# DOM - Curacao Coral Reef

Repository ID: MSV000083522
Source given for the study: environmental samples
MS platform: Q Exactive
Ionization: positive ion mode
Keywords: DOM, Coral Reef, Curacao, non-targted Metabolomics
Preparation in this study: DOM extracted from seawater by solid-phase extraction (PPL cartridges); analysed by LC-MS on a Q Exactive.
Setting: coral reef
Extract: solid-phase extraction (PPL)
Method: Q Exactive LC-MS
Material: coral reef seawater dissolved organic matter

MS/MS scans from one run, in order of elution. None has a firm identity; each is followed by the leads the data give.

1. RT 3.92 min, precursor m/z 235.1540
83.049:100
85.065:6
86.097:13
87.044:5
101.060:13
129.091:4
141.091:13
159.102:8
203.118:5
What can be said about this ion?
Low-mass fragments fit 159.102 C8H15O3+, 101.060 C5H9O2+, 87.044 C4H7O2+, 86.097 C5H12N+, 85.065 C5H9O+.

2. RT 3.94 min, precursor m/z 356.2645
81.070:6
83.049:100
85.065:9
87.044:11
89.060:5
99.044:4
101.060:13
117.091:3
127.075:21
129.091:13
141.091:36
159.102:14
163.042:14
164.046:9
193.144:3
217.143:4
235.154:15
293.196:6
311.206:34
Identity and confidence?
C16H38NO7+; most likely C16H34O7 as [M+NH4]+. No structure assigned. Confidence 0.80.
Peak formulas, by exact mass: 81.070: C6H9+ | 83.049: C5H7O+ | 85.065: C5H9O+ | 87.044: C4H7O2+ | 89.060: C4H9O2+ | 101.060: C5H9O2+ | 127.075: C7H11O2+ | 129.091: C7H13O2+ | 141.091: C8H13O2+ | 159.102: C8H15O3+ | 293.196: C14H29O6+ (loss of C2H9NO) | 311.206: C14H31O7+ (loss of C2H7N)

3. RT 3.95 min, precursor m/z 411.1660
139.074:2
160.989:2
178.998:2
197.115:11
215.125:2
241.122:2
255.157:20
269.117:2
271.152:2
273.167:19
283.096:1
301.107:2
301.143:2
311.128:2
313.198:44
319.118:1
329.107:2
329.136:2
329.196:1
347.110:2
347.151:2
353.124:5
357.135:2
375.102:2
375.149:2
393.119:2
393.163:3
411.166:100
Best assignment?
Best ion formula, uncertain: C15H32NaO9S+. Confidence 0.65.
Peak formulas, by exact mass: 139.074: C6H12NaO2+ | 197.115: C9H18NaO3+ | 241.122: C11H22NaO2S+ | 255.157: C12H24NaO4+ | 271.152: C12H24NaO5+ | 273.167: C12H26NaO5+ | 313.198: C15H30NaO5+ (loss of H2O4S) | 347.151: C14H28NaO6S+ (loss of CH2O2 + H2O) | 353.124: C12H26NaO8S+ (loss of C3H6O) | 411.166: C15H32NaO9S+ precursor

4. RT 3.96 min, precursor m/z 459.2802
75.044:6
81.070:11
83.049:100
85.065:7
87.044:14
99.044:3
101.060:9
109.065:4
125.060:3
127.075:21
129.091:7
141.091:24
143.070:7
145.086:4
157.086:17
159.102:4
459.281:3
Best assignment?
Best ion formula, uncertain: C20H43O11+. Likely class: Glycerolipids. Confidence 0.82.
Peak formulas, by exact mass: 75.044: C3H7O2+ | 81.070: C6H9+ | 83.049: C5H7O+ | 85.065: C5H9O+ | 87.044: C4H7O2+ | 101.060: C5H9O2+ | 127.075: C7H11O2+ | 129.091: C7H13O2+ | 141.091: C8H13O2+ | 143.070: C7H11O3+ | 145.086: C7H13O3+ | 157.086: C8H13O3+ | 159.102: C8H15O3+ | 459.281: C20H43O11+ precursor

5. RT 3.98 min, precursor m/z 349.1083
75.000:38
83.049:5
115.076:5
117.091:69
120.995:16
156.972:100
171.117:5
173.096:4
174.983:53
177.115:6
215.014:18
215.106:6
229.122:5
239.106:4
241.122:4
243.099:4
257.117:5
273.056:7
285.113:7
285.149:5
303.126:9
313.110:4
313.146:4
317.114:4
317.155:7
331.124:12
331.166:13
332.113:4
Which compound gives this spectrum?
Reads as calcium adduct ion (CaC14H26O5Cl+). Confidence 0.51.

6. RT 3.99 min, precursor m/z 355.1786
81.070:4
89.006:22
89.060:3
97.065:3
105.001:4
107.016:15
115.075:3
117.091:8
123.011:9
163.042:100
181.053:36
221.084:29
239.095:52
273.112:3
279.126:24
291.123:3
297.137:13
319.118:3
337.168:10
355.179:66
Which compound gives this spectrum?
Neutral losses: H2O to 337.168. Tentative formulas, best first: C17H28N2O4P+, score 0.58; C15H31O7S+, score 0.42. Top candidate: [M+H]+ of C17H27N2O4P. Assuming C17H28N2O4P+: main product ions: 337.168 C17H26N2O3P+, 297.137 C14H22N2O3P+.

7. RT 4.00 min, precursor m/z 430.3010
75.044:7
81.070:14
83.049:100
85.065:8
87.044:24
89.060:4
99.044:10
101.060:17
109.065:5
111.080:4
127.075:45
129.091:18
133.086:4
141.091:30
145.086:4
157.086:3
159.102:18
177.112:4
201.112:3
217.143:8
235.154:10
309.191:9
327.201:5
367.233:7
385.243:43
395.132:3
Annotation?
Best ion formula, uncertain: C19H44NO9+. Confidence 0.65.
Peak formulas, by exact mass: 75.044: C3H7O2+ | 81.070: C6H9+ | 83.049: C5H7O+ | 85.065: C5H9O+ | 87.044: C4H7O2+ | 89.060: C4H9O2+ | 99.044: C5H7O2+ | 101.060: C5H9O2+ | 109.065: C7H9O+ | 111.080: C7H11O+ | 127.075: C7H11O2+ | 129.091: C7H13O2+ | 133.086: C6H13O3+ | 141.091: C8H13O2+ | 159.102: C8H15O3+ | 177.112: C8H17O4+ | 217.143: C11H21O4+ | 235.154: C11H23O5+ | 327.201: C14H31O8+ | 367.233: C17H35O8+ (loss of C2H9NO) | 385.243: C17H37O9+ (loss of C2H7N)

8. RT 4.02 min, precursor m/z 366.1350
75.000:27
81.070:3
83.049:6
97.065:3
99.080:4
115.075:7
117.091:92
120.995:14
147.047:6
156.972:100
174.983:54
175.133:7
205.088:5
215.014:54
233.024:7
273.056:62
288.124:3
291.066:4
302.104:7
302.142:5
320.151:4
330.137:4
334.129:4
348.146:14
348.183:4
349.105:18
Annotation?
Reads as calcium adduct ion (CaC14H29NO5Cl+). Confidence 0.52.

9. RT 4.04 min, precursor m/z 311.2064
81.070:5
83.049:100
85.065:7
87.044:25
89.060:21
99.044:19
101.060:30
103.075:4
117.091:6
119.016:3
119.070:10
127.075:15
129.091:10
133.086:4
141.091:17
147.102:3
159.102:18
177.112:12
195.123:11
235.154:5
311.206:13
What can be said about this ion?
C14H31O7+; most likely C14H30O7 as [M+H]+. No structure assigned. A better scan would help confirm this. Confidence 0.93.
Peak formulas, by exact mass: 81.070: C6H9+ | 83.049: C5H7O+ | 85.065: C5H9O+ | 87.044: C4H7O2+ | 89.060: C4H9O2+ | 99.044: C5H7O2+ | 101.060: C5H9O2+ | 103.075: C5H11O2+ | 117.091: C6H13O2+ | 119.070: C5H11O3+ | 127.075: C7H11O2+ | 129.091: C7H13O2+ | 133.086: C6H13O3+ | 141.091: C8H13O2+ | 159.102: C8H15O3+ | 177.112: C8H17O4+ | 195.123: C8H19O5+ | 235.154: C11H23O5+ (loss of C3H8O2) | 311.206: C14H31O7+ precursor

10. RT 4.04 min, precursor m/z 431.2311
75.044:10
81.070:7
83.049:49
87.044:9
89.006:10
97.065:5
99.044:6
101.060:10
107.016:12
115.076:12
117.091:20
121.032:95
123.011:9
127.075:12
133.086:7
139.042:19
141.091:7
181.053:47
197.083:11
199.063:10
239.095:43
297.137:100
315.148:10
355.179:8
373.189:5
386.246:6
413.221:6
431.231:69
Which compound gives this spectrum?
Low-mass fragments fit 141.091 C8H13O2+, 133.086 C6H13O3+, 127.075 C7H11O2+, 117.091 C6H13O2+, 115.076 C6H11O2+, 101.060 C5H9O2+, 99.044 C5H7O2+, 97.065 C6H9O+, 87.044 C4H7O2+, 83.049 C5H7O+, 81.070 C6H9+, 75.044 C3H7O2+. Tentative formulas, best first: C18H39O9S+, score 0.26.

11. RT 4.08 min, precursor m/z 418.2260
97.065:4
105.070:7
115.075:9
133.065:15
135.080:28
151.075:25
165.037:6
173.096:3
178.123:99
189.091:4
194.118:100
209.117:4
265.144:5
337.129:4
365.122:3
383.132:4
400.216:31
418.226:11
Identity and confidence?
Neutral losses: H2O to 400.216. Tentative formulas, best first: C20H36NO6S+, score 0.81; C23H33ClN3O2+, score 0.19. Top candidate: [M+H]+ of C20H35NO6S. Assuming C20H36NO6S+: fragment formulas: 400.216 C20H34NO5S+, 265.144 C15H21O4+, 194.118 C11H16NO2+, 189.091 C12H13O2+, 178.123 C11H16NO+, 165.037 C9H9OS+, 151.075 C9H11O2+, 135.080 C9H11O+, 133.065 C9H9O+, 115.075 C6H11O2+, 105.070 C8H9+.

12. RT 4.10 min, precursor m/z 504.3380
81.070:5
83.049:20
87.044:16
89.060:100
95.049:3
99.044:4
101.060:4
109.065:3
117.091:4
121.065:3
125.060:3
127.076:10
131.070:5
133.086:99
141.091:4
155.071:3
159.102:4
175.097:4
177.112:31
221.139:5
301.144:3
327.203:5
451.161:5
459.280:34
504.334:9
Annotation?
Tentatively CCOCCOCCOCCOCCOCCOCCOCCOCCOCCOCCO (C22H46O11, [M+NH4]+). Confidence 0.61.
Peak formulas, by exact mass: 81.070: C6H9+ | 83.049: C5H7O+ | 87.044: C4H7O2+ | 89.060: C4H9O2+ | 99.044: C5H7O2+ | 101.060: C5H9O2+ | 127.076: C7H11O2+ | 131.070: C6H11O3+ | 133.086: C6H13O3+ | 175.097: C8H15O4+ | 177.112: C8H17O4+ | 221.139: C10H21O5+ | 459.280: C20H43O11+ (loss of C2H7N) | 504.334: C22H50NO11+ precursor
Candidates for C22H46O11 [M+NH4]+, with the chance of each: CCOCCOCCOCCOCCOCCOCCOCCOCCOCCOCCO, p=61% | OCCOCCOCCOCCOCCCCOCCOCCOCCOCCOCCO, p=3% | other, p=36%

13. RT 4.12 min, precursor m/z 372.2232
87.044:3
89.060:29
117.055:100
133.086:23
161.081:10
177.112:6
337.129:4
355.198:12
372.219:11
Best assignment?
Likely COC(=O)COCCOCCOCCOCCOCCOCCO (C15H30O9, [M+NH4]+). Confidence 0.73.
Peak formulas, by exact mass: 89.060: C4H9O2+ from *CCOCCO | 117.055: C5H9O3+ | 133.086: C6H13O3+ from *CCOCCOCCO | 161.081: C7H13O4+ | 177.112: C8H17O4+ from *CCOCCOCCOCCO | 372.219: C15H34NO9+ precursor
Candidates for C15H30O9 [M+NH4]+, with the chance of each: COC(=O)COCCOCCOCCOCCOCCOCCO, p=73% | O=C(O)CCOCCOCCOCCOCCOCCOCCO, p=5% | other, p=22%

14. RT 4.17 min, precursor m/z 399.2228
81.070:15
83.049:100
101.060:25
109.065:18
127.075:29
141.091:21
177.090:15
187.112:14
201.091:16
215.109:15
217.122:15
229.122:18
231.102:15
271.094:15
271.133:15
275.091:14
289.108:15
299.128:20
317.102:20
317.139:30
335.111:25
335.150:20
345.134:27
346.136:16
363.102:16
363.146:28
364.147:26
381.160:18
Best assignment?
Best ion formula, uncertain: C17H35O10+. A better scan would help confirm this.

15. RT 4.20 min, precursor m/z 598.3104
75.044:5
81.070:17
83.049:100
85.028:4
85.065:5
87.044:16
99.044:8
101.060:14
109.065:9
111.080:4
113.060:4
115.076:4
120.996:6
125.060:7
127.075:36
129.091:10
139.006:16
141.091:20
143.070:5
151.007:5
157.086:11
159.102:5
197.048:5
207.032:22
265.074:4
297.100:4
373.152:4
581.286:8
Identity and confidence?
Low-mass fragments fit 159.102 C8H15O3+, 157.086 C8H13O3+, 141.091 C8H13O2+, 129.091 C7H13O2+, 127.075 C7H11O2+, 125.060 C7H9O2+, 109.065 C7H9O+, 101.060 C5H9O2+, 99.044 C5H7O2+, 87.044 C4H7O2+, 83.049 C5H7O+, 81.070 C6H9+, 75.044 C3H7O2+.

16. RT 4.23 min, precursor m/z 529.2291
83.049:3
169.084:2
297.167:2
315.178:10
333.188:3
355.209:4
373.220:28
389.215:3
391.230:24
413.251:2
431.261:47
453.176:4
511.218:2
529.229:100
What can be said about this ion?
Best ion formula, uncertain: C20H42NaO12S+. This ion alone may not settle the call. Confidence 0.87.
Peak formulas, by exact mass: 83.049: C5H7O+ | 315.178: C14H28NaO6+ | 333.188: C14H30NaO7+ | 373.220: C17H34NaO7+ | 389.215: C17H34NaO8+ | 391.230: C17H36NaO8+ | 431.261: C20H40NaO8+ (loss of H2O4S) | 453.176: C17H34NaO10S+ (loss of C3H8O2) | 511.218: C20H40NaO11S+ (loss of H2O) | 529.229: C20H42NaO12S+ precursor

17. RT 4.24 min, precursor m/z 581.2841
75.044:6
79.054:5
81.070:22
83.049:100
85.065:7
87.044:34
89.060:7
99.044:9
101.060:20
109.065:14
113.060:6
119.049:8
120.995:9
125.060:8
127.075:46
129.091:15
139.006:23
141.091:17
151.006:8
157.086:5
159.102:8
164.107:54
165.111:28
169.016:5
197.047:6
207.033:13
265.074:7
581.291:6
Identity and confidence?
Low-mass fragments fit 164.107 C10H14NO+, 159.102 C8H15O3+, 157.086 C8H13O3+, 141.091 C8H13O2+, 129.091 C7H13O2+, 127.075 C7H11O2+, 125.060 C7H9O2+, 113.060 C6H9O2+, 109.065 C7H9O+, 101.060 C5H9O2+, 99.044 C5H7O2+, 89.060 C4H9O2+, 87.044 C4H7O2+, 85.065 C5H9O+, 83.049 C5H7O+, 81.070 C6H9+, 79.054 C6H7+, 75.044 C3H7O2+.

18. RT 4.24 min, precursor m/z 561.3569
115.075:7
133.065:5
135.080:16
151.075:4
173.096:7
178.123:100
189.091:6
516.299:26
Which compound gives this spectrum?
Neutral losses: C2H7N to 516.299. Low-mass fragments fit 135.080 C9H11O+, 115.075 C6H11O2+. Tentative formulas, best first: C28H53N2O7S+, score 0.17.

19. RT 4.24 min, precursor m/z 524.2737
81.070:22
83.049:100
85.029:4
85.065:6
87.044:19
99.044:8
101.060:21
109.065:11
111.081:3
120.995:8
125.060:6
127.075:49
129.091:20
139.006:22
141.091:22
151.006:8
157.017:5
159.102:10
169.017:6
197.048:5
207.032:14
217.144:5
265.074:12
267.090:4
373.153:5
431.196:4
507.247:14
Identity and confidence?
Best ion formula, uncertain: C20H46NO12S+. Confidence 0.88.
Peak formulas, by exact mass: 81.070: C6H9+ | 83.049: C5H7O+ | 85.029: C4H5O2+ | 85.065: C5H9O+ | 87.044: C4H7O2+ | 99.044: C5H7O2+ | 101.060: C5H9O2+ | 109.065: C7H9O+ | 120.995: C3H5O3S+ | 125.060: C7H9O2+ | 127.075: C7H11O2+ | 129.091: C7H13O2+ | 139.006: C3H7O4S+ | 141.091: C8H13O2+ | 151.006: C4H7O4S+ | 157.017: C3H9O5S+ | 159.102: C8H15O3+ | 169.017: C4H9O5S+ | 197.048: C6H13O5S+ | 207.032: C7H11O5S+ | 217.144: C11H21O4+ | 265.074: C10H17O6S+ | 267.090: C10H19O6S+ | 507.247: C20H43O12S+ (loss of NH3)
